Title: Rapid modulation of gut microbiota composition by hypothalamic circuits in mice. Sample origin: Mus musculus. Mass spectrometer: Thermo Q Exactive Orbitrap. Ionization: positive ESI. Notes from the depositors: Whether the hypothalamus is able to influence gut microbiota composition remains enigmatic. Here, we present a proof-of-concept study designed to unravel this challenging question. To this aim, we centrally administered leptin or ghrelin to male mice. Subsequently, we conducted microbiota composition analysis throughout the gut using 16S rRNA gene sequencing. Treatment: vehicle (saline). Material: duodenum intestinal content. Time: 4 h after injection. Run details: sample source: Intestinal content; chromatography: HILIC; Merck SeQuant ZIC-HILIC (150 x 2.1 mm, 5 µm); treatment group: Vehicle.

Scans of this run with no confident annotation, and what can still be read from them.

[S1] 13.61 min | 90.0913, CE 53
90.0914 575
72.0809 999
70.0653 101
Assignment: Likely Dimethylethanolamine, CN(C)CCO (C4H11NO, [M+H]+). Likely class: Organonitrogen compounds. The spectrum may be mixed.
Possible structures for C4H11NO [M+H]+ (probability): Dimethylethanolamine, CN(C)CCO 77%; something else 23%
Peaks: 90.0914 precursor; 72.0809 C4H10N+ (loss of H2O)

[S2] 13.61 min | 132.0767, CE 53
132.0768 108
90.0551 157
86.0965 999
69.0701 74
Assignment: Composition C4H10N3O2+; not identified further. Some main peaks are unassigned, so the spectrum may be mixed. The spectrum may be mixed.

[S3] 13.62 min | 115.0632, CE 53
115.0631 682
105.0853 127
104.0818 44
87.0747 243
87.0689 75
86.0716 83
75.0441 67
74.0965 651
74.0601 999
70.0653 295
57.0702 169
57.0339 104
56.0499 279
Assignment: By mass alone: 75.0441 C3H7O2+, 74.0601 C3H8NO+, 70.0653 C4H8N+, 57.0702 C4H9+, 57.0339 C3H5O+, 56.0499 C3H6N+. The spectrum may be mixed.

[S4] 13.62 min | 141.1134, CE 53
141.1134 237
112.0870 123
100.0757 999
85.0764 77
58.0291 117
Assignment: Composition C6H13N4+; not identified further.

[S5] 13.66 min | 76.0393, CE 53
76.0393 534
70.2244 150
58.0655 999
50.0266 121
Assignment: Composition C2H6NO2+; not identified further. This scan alone may not settle the call. Some main peaks are unassigned, so the spectrum may be mixed.

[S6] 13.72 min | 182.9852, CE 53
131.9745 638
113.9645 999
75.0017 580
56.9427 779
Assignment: Likely inorganic or metal-containing ion.

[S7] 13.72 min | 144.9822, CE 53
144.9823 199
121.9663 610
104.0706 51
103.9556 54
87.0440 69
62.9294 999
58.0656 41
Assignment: Likely inorganic or metal-containing ion.

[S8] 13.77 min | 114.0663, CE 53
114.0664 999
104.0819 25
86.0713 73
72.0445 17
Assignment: Likely Creatinine, CN1CC(=O)NC1=N (C4H7N3O, [M+H]+).
Possible structures (probability): Creatinine, CN1CC(=O)NC1=N as [M+H]+ 71%; Creatine, CN(CC(=O)O)C(=N)N as [M+H-H2O]+ 5%; something else 24%
Peaks: 114.0664 precursor; 86.0713 C3H8N3+ (loss of CO); 72.0445 C3H6NO+ (loss of CH2N2)

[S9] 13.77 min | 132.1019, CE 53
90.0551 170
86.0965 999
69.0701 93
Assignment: Tentatively Leucine, CC(C)CC(N)C(=O)O or a related isomer (C6H13NO2, [M+H]+). Likely class: Carboxylic acids and derivatives.
Possible structures for C6H13NO2 [M+H]+ (probability): Leucine, CC(C)CC(N)C(=O)O 55%; Isoleucine, CCC(C)C(N)C(=O)O 6%; something else 39%
Peaks: 90.0551 C3H8NO2+ (loss of C3H6); 86.0965 C5H12N+ (loss of CH2O2); 69.0701 C5H9+ (loss of CH5NO2)

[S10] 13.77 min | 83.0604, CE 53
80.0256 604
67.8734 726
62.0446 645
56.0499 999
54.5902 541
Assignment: C4H7N2+; most likely C4H6N2 as [M+H]+. No structure assigned. Some main peaks are unassigned, so the spectrum may be mixed.

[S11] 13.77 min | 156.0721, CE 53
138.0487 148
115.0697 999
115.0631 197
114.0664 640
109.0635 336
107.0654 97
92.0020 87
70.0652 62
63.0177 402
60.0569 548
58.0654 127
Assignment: Not annotated.

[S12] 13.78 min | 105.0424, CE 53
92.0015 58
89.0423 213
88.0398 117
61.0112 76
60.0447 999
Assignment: Ion formula probably C4H6N2Na+. This scan alone may not settle the call. Some main peaks are unassigned, so the spectrum may be mixed.

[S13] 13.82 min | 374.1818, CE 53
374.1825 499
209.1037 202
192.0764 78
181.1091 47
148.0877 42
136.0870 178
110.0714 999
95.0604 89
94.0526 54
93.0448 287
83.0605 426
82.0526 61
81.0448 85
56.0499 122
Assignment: Tentatively CC(N)C(=O)NC(Cc1cnc[nH]1)C(=O)NC(Cc1ccccc1)C(=O)O or a related isomer (C18H23N5O4, [M+H]+).
Possible structures for C18H23N5O4 [M+H]+ (probability): CC(N)C(=O)NC(Cc1cnc[nH]1)C(=O)NC(Cc1ccccc1)C(=O)O 54%; something else 46%
Peaks: 374.1825 precursor; 209.1037 C9H13N4O2+ (loss of C9H11NO2); 192.0764 C9H10N3O2+ (loss of C9H14N2O2); 181.1091 C8H13N4O+ (loss of C10H11NO3); 148.0877 C8H10N3+; 136.0870 C7H10N3+; 110.0714 C5H8N3+; 95.0604 C5H7N2+; 93.0448 C5H5N2+; 83.0605 C4H7N2+; 81.0448 C4H5N2+; 56.0499 C3H6N+

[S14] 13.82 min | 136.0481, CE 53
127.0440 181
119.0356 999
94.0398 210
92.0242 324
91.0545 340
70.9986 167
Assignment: By mass alone: 94.0398 C4H4N3+, 92.0242 C4H2N3+. The spectrum may be mixed.

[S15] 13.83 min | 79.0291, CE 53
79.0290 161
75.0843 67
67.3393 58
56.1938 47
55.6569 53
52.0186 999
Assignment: Composition C4H3N2+; not identified further.
Peaks: 79.0290 precursor; 52.0186 C3H2N+ (loss of HCN)
